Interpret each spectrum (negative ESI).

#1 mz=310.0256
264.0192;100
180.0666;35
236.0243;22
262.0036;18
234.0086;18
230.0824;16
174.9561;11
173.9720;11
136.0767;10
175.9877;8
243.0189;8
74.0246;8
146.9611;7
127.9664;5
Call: Tentative composition C10H14ClNO6P-. (p = 0.54). Collision energy 30.
Peak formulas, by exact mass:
  m/z 74.0246 C2H4NO2-
  m/z 136.0767 C8H10NO-
  m/z 146.9611 CH5ClO4P-
  m/z 173.9720 C2H6ClNO4P-
  m/z 174.9561 C2H5ClO5P-
  m/z 175.9877 C2H8ClNO4P-
  m/z 180.0666 C9H10NO3-
  m/z 234.0086 C8H10ClNO3P- (loss of C2H4O3)
  m/z 236.0243 C8H12ClNO3P- (loss of C2H2O3)
  m/z 243.0189 C7H13ClO5P- (loss of C3HNO)
  m/z 262.0036 C9H10ClNO4P- (loss of CH4O2)
  m/z 264.0192 C9H12ClNO4P- (loss of CH2O2)

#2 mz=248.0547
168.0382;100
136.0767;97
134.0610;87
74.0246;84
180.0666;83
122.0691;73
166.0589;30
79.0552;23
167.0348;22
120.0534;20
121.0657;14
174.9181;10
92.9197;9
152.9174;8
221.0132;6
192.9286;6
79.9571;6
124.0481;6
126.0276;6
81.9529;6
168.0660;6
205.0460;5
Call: C10H11NNaO5-; most likely C9H11NO3 as [M-H+HCOONa]-. No structure assigned. This ion alone may not settle the call. (p = 0.74). Collision energy 40.
Peak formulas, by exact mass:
  m/z 74.0246 C2H4NO2-
  m/z 79.0552 C6H7-
  m/z 121.0657 C8H9O-
  m/z 134.0610 C8H8NO-
  m/z 136.0767 C8H10NO-
  m/z 167.0348 C8H7O4- (loss of C2H4NNaO)
  m/z 180.0666 C9H10NO3- (loss of CHNaO2)

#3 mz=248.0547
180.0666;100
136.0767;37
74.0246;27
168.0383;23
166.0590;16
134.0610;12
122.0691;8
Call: C10H11NNaO5-; most likely C9H11NO3 as [M-H+HCOONa]-. No structure assigned. This ion alone may not settle the call. (p = 0.83). Collision energy 30.
Peak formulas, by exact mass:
  m/z 74.0246 C2H4NO2-
  m/z 134.0610 C8H8NO-
  m/z 136.0767 C8H10NO-
  m/z 180.0666 C9H10NO3- (loss of CHNaO2)

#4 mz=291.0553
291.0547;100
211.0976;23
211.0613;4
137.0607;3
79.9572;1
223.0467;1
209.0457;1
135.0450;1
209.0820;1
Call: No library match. Ranked ion formulas (unconfirmed): C11H15O7S-, score 0.52; C12H11N4O3S-, score 0.20. If right, neutral C11H16O7S, [M-H]-. Assuming C11H15O7S-: assigned ions: 211.0976 C11H15O4-, 211.0613 C10H11O5-, 209.0820 C11H13O4-, 209.0457 C10H9O5-, 137.0607 C8H9O2-, 135.0450 C8H7O2-. Precursor loses SO3 to 211.0976. Collision energy 20.

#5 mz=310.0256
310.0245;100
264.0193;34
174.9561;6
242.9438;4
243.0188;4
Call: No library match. Ranked ion formulas (unconfirmed): C9H12NO9S-, score 0.19; C11H14Cl2NO5-, score 0.08. Precursor loses CH2O2 to 264.0193. Collision energy 10.

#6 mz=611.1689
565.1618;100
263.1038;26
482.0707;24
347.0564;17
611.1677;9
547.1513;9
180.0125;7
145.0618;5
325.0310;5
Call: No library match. Ranked ion formulas (unconfirmed): C33H27N2O10-, score 0.33. Precursor loses CH2O2 to 565.1618. Collision energy 20.

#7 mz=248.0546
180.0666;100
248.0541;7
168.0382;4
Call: C10H11NNaO5-; most likely C9H11NO3 as [M-H+HCOONa]-. No structure assigned. This ion alone may not settle the call. (p = 0.85). Collision energy 15.
Peak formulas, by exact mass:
  m/z 180.0666 C9H10NO3- (loss of CHNaO2)
  m/z 248.0541 C10H11NNaO5- precursor

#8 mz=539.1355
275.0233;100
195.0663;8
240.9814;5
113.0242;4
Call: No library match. Ranked ion formulas (unconfirmed): C23H27N2O11S-, score 0.21. Collision energy 30.

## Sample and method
Organism listed for the study: Homo sapiens
Study: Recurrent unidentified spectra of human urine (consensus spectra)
